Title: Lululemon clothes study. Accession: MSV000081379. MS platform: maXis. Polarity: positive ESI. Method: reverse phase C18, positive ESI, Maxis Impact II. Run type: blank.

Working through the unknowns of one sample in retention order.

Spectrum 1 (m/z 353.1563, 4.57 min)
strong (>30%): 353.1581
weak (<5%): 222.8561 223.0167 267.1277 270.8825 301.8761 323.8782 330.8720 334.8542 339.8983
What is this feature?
Tentative composition C16H26NaO7+. Another ion of the same compound would help confirm this.

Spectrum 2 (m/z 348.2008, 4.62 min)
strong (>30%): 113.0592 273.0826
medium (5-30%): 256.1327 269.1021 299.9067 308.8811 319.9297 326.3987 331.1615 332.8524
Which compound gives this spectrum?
[M+NH4]+ of C16H26O7; best candidate, uncertain: Tetraethylene glycol dimethacrylate, C=C(C)C(=O)OCCOCCOCCOCCOC(=O)C(=C)C. Some main peaks are unassigned, so the spectrum may be mixed.

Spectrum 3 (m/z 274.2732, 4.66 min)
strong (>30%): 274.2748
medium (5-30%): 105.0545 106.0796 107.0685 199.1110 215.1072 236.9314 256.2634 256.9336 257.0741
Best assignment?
Tentative composition C16H36NO2+. A better scan would help confirm this.

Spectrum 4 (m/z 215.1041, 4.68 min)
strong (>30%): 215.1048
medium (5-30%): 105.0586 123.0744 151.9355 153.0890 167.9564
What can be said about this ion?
Tentative composition C14H15O2+. May be an in-source fragment.

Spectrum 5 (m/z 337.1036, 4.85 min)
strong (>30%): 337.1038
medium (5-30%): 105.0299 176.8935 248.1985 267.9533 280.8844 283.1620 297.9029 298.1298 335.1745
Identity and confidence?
Ion formula C18H18NaO5+; adduct and structure open. Another ion of the same compound would help confirm this.

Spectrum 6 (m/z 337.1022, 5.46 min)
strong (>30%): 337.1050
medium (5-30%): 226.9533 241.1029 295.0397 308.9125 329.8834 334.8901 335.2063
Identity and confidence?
Tentative composition C18H18NaO5+. Another ion of the same compound would help confirm this.

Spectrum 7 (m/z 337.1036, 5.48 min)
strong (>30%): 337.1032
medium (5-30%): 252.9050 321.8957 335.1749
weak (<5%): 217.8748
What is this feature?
Tentative composition C18H18NaO5+. Another ion of the same compound would help confirm this.

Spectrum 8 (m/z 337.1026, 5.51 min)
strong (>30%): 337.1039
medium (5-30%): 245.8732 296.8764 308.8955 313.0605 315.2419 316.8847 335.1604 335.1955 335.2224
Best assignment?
Tentative composition C18H18NaO5+. Another ion of the same compound would help confirm this.
